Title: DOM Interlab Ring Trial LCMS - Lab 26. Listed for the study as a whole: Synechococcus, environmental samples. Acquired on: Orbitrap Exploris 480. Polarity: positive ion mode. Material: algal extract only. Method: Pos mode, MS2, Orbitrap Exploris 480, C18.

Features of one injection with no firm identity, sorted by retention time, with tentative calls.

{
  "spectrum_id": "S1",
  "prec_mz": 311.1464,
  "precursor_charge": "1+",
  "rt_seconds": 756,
  "ions": [[69.0699, 103, "C5H9+"], [95.0855, 95, "C7H11+"], [109.1011, 107, "C8H13+"], [121.0625, 65, "C6H10NaO+"], [123.0416, 190, "C5H8NaO2+"], [123.0804, 66, "C8H11O+"], [137.0574, 82, "C6H10NaO2+"], [181.0834, 128, "C8H14NaO3+"], [193.0840, 75, "C9H14NaO3+"], [195.0994, 64, "C9H16NaO3+"], [202.0777, 731], [203.0822, 93], [237.1098, 170, "C11H18NaO4+"], [311.1468, 1000, "C14H24NaO6+ (precursor)"]]
}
Tentative composition C14H24NaO6+.

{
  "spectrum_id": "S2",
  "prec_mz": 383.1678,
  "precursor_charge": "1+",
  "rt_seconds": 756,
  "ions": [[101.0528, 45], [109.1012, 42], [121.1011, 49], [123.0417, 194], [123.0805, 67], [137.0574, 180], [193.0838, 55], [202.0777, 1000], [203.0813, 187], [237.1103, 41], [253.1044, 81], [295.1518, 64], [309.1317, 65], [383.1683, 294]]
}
Formula candidates: C17H28NaO8+, score 0.65. If right, neutral C17H28O8, [M+Na]+. If C17H28NaO8+: assigned ions: 309.1317 C14H22NaO6+, 295.1518 C14H24NaO5+, 253.1044 C11H18NaO5+, 237.1103 C11H18NaO4+, 193.0838 C9H14NaO3+, 137.0574 C6H10NaO2+, 123.0805 C8H11O+, 123.0417 C5H8NaO2+, 121.1011 C9H13+, 109.1012 C8H13+.

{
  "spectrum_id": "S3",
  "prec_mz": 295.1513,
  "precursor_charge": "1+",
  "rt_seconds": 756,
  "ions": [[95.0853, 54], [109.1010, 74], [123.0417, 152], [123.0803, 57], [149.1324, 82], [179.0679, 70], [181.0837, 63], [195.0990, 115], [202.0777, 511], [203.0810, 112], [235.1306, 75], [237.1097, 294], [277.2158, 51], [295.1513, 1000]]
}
Reads as magnesium adduct ion (MgC16H24O2Na+).

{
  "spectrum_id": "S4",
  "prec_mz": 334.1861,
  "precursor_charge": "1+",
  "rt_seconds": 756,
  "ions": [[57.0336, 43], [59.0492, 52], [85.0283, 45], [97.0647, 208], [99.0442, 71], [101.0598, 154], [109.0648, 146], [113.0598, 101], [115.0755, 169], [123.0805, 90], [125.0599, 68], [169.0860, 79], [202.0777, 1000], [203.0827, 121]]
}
Tentative composition C15H28NO7+. Another ion of the same compound would help confirm this. Much of the strong signal is not assigned to this ion.

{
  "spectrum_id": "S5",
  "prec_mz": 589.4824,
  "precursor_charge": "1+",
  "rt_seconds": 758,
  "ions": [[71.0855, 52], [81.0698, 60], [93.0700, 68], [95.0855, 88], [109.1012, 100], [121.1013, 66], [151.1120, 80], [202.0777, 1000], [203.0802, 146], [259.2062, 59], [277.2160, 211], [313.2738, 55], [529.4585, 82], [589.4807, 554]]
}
The ion is C37H65O5+. Another ion of the same compound would help confirm this.

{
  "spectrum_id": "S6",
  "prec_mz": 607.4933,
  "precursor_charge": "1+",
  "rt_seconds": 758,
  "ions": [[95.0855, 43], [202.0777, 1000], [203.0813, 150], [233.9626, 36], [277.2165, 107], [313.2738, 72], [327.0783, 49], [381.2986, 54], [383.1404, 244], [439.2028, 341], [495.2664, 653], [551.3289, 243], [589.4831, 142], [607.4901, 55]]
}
The ion is C37H67O6+. Much of the strong signal is not assigned to this ion.

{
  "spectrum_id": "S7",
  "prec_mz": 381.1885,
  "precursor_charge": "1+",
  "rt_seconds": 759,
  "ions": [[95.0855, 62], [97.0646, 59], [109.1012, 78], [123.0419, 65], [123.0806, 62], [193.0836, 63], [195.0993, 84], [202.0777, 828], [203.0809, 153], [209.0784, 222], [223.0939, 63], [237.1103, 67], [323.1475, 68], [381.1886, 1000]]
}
Ion C18H30NaO7+, likely [M+Na]+ of C18H30O7; structure open.

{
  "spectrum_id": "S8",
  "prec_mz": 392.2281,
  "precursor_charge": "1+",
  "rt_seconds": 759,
  "ions": [[69.0699, 34], [71.9050, 35], [97.0648, 109, "C6H9O+"], [99.0440, 62, "C5H7O2+"], [101.0596, 32], [104.1137, 29], [111.0803, 46, "C7H11O+"], [113.0596, 119, "C6H9O2+"], [115.0752, 64, "C6H11O2+"], [202.0777, 1000], [203.0807, 181], [224.0138, 32], [282.2357, 29], [363.0530, 28]]
}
Tentative composition C18H34NO8+. Another ion of the same compound would help confirm this.
